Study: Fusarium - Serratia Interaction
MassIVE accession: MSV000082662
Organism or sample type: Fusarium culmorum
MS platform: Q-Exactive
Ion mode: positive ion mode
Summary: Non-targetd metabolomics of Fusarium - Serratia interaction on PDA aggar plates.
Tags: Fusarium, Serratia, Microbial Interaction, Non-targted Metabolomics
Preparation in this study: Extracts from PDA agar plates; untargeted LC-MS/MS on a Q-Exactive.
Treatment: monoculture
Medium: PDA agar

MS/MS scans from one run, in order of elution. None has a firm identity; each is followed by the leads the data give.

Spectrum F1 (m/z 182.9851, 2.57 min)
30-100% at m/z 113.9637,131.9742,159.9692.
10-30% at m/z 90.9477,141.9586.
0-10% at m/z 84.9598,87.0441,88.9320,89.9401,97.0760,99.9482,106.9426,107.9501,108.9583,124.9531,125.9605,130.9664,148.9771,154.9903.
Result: Reads as inorganic or metal-containing ion.

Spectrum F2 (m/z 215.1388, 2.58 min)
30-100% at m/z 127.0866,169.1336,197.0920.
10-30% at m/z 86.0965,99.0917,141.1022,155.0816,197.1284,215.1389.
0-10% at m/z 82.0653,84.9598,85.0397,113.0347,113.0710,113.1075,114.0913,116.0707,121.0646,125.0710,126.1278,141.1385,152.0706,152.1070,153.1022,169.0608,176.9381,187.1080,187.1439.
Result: C10H19N2O3+; most likely C10H18N2O3 as [M+H]+. No structure assigned.
Peaks:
215.1389 C10H19N2O3+ precursor
197.1284 C10H17N2O2+ loss of H2O
169.1336 C9H17N2O+ loss of CH2O2
155.0816 C7H11N2O2+ loss of C3H8O
141.1385 C8H17N2+ loss of C2H2O3
141.1022 C7H13N2O+ loss of C3H6O2
127.0866 C6H11N2O+ loss of C4H8O2
121.0646 C8H9O+ loss of C2H10N2O2
113.0347 C4H5N2O2+
99.0917 C5H11N2+
86.0965 C5H12N+
85.0397 C3H5N2O+
82.0653 C5H8N+

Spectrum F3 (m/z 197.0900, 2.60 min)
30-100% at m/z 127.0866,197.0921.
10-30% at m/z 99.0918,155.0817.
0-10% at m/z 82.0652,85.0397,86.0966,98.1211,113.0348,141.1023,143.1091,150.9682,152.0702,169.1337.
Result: C9H13N2O3+; most likely C9H12N2O3 as [M+H]+. No structure assigned.
Peaks:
197.0921 C9H13N2O3+ precursor
155.0817 C7H11N2O2+ loss of C2H2O
141.1023 C7H13N2O+ loss of C2O2
127.0866 C6H11N2O+ loss of C3H2O2
99.0918 C5H11N2+ loss of C4H2O3
85.0397 C3H5N2O+

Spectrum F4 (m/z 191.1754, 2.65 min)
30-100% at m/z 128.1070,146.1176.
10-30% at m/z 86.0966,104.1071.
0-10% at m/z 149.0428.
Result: C9H23N2O2+; most likely C9H19NO2 as [M+NH4]+. No structure assigned.
Peaks:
146.1176 C7H16NO2+ loss of C2H7N
128.1070 C7H14NO+ loss of C2H9NO
104.1071 C5H14NO+ loss of C4H9NO
86.0966 C5H12N+
Chance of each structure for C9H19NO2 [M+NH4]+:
N-(5-hydroxypentyl)butanamide, CCCC(=O)NCCCCCO (43%)
none of these (57%)

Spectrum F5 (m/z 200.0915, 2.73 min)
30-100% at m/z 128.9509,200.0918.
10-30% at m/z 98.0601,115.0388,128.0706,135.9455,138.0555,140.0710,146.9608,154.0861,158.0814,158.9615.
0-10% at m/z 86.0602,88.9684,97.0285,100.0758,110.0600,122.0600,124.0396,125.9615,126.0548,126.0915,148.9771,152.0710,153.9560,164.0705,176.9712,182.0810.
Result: The ion is C9H14NO4+.
Peaks:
200.0918 C9H14NO4+ precursor
182.0810 C9H12NO3+ loss of H2O
164.0705 C9H10NO2+ loss of 2 H2O
158.0814 C7H12NO3+ loss of C2H2O
154.0861 C8H12NO2+ loss of CH2O2
152.0710 C8H10NO2+ loss of CH4O2
140.0710 C7H10NO2+ loss of C2H4O2
138.0555 C7H8NO2+ loss of C2H6O2
128.0706 C6H10NO2+ loss of C3H4O2
126.0915 C7H12NO+ loss of C2H2O3
126.0548 C6H8NO2+ loss of C3H6O2
124.0396 C6H6NO2+ loss of C3H8O2
122.0600 C7H8NO+ loss of C2H6O3
115.0388 C5H7O3+ loss of C4H7NO
110.0600 C6H8NO+ loss of C3H6O3
100.0758 C5H10NO+
98.0601 C5H8NO+
97.0285 C5H5O2+
86.0602 C4H8NO+

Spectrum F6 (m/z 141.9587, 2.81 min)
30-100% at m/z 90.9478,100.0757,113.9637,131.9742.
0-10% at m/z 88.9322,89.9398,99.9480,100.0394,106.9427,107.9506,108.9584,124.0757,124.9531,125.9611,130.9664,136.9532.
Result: Reads as iron adduct ion (FeC3H4NO2+).

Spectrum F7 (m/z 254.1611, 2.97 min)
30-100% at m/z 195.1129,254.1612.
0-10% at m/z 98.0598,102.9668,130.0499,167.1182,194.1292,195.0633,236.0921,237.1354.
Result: Tentatively Verpacamide A, NC(N)=NCCCC1NC(=O)C2CCCN2C1=O or a related isomer (C11H19N5O2, [M+H]+). Class: Carboxylic acids and derivatives.
Peaks:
254.1612 C11H20N5O2+ precursor
237.1354 C11H17N4O2+ loss of NH3
195.1129 C10H15N2O2+ loss of CH5N3
194.1292 C10H16N3O+ loss of CH4N2O
167.1182 C9H15N2O+ loss of C2H5N3O
Chance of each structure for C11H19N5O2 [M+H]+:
Verpacamide A, NC(N)=NCCCC1NC(=O)C2CCCN2C1=O (60%)
none of these (40%)

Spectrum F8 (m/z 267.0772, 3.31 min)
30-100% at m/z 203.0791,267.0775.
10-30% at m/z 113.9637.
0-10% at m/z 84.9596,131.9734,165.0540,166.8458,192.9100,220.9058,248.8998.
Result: Tentative composition C10H16N2NaO3S+.
Peaks:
267.0775 C10H16N2NaO3S+ precursor
203.0791 C9H12N2NaO2+ loss of CH4OS
165.0540 C9H9O3+
131.9734 CH3NNaO3S+
113.9637 C3NO2S+
Chance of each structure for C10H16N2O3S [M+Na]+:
Cyclo(L-Pro-OMet), C[S+]([O-])CCC1NC(=O)C2CCCN2C1=O (43%)
none of these (57%)

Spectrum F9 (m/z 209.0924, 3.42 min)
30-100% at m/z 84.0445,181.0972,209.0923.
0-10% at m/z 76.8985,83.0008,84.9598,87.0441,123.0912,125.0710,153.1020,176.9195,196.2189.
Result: The ion is C10H13N2O3+. This scan alone may not settle the call.
Peaks:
209.0923 C10H13N2O3+ precursor
181.0972 C9H13N2O2+ loss of CO
84.0445 C4H6NO+

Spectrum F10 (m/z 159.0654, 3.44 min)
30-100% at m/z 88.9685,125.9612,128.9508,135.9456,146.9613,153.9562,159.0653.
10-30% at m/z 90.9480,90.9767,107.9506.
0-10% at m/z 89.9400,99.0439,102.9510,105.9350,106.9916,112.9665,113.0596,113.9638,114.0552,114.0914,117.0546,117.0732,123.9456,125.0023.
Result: Reads as inorganic or metal-containing ion.

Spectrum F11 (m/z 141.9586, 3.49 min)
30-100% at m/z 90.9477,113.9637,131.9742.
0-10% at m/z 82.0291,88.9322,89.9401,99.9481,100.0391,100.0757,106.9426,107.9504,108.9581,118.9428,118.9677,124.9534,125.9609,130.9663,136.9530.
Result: Reads as inorganic or metal-containing ion.

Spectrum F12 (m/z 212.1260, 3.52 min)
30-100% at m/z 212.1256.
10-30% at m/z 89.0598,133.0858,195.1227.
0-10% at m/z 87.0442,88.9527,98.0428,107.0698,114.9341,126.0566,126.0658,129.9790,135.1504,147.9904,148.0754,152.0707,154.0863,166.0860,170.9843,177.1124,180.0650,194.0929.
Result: C9H19NNaO3+; most likely C9H19NO3 as [M+Na]+. No structure assigned. Another ion of the same compound would help confirm this.
Peaks:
212.1256 C9H19NNaO3+ precursor
133.0858 C6H13O3+ loss of C3H6NNa
107.0698 C4H11O3+
89.0598 C4H9O2+
87.0442 C4H7O2+

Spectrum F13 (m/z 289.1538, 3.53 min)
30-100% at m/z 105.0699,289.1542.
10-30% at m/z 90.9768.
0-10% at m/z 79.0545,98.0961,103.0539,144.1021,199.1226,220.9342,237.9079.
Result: Low-mass fragments fit 144.1021 C7H14NO2+, 105.0699 C8H9+. Candidate ion formulas, none certain: C16H21N2O3+ (score 0.34, explains 78%).

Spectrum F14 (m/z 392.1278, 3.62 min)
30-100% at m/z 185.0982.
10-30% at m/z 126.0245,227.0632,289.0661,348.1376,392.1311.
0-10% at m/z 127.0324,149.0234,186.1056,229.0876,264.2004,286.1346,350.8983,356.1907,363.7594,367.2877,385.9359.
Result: Losses from the precursor: CO2 to 348.1376. Candidate ion formulas, none certain: C18H22N3O5S+ (score 0.83, explains 80%). The first would be C18H21N3O5S as [M+H]+. Assuming C18H22N3O5S+: fragment formulas: 348.1376 C17H22N3O3S+, 227.0632 C13H11N2S+, 127.0324 C5H7N2S+.

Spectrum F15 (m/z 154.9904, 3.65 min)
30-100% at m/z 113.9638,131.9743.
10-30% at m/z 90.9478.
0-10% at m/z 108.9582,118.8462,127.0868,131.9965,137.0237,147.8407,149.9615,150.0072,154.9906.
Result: Reads as inorganic or metal-containing ion.
